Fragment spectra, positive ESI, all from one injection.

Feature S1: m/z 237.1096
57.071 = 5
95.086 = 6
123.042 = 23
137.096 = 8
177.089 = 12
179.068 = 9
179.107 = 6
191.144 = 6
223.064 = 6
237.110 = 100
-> Mass differences fit C2H4O2 to 177.089. Low-mass fragments fit 137.096 C9H13O+, 95.086 C7H11+. Formula: undetermined. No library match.

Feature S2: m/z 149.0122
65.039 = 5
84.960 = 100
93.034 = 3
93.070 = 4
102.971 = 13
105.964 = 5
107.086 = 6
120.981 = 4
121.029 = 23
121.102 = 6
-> Mass differences fit C2H6O to 102.971. Formula: undetermined. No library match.

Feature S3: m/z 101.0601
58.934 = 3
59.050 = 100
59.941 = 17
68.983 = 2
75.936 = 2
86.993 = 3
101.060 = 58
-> C5H9O2+; most likely C5H8O2 as [M+H]+. No structure assigned.
Peak assignments: 59.050 = C3H7O+; 101.060 = C5H9O2+ (precursor)
Candidates for C5H8O2 [M+H]+, with the chance of each: CCC(=O)C(C)=O: 0.32; Allyl acetate, C=CCOC(C)=O: 0.04; other: 0.64

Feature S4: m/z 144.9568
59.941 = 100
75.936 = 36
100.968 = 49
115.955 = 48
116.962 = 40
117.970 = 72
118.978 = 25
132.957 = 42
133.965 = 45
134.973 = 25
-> Reads as inorganic or metal-containing ion.

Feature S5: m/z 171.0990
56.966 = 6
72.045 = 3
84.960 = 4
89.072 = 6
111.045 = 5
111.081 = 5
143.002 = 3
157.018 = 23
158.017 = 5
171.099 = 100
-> Low-mass fragments fit 111.045 C6H7O2+. Formula: undetermined. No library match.

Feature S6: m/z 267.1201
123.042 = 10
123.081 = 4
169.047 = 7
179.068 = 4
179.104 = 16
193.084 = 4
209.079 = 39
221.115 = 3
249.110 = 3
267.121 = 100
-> C12H20NaO5+; most likely C12H20O5 as [M+Na]+. No structure assigned.
Peak assignments: 123.042 = C5H8NaO2+; 123.081 = C8H11O+; 169.047 = C6H10NaO4+; 179.068 = C8H12NaO3+; 179.104 = C9H16NaO2+; 193.084 = C9H14NaO3+; 209.079 = C9H14NaO4+; 267.121 = C12H20NaO5+ (precursor)

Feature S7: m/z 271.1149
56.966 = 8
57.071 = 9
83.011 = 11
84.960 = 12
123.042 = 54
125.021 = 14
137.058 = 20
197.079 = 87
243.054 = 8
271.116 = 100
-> Best ion formula, uncertain: C11H20NaO6+.
Peak assignments: 57.071 = C4H9+; 83.011 = C2H4NaO2+; 123.042 = C5H8NaO2+; 125.021 = C4H6NaO3+; 137.058 = C6H10NaO2+; 197.079 = C8H14NaO4+; 271.116 = C11H20NaO6+ (precursor)

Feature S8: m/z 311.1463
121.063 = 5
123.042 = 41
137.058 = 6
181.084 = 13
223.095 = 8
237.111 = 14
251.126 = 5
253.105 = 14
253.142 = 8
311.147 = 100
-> Best ion formula, uncertain: C14H24NaO6+. This spectrum alone may not be enough to confirm it.
Peak assignments: 121.063 = C6H10NaO+; 123.042 = C5H8NaO2+; 137.058 = C6H10NaO2+; 181.084 = C8H14NaO3+; 223.095 = C10H16NaO4+; 237.111 = C11H18NaO4+; 251.126 = C12H20NaO4+; 253.142 = C12H22NaO4+; 311.147 = C14H24NaO6+ (precursor)

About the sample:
Instrument: Q Exactive
Preparation in this study: Chemical standards in 96-well plate, positive mode MS/MS on a Q Exactive.
Run type: standard
Method: positive mode, Q Exactive
Project: MSMS-Chooser - GNPS00003
Tags: GNPS, Chemical Standards, MSMS-Chooser
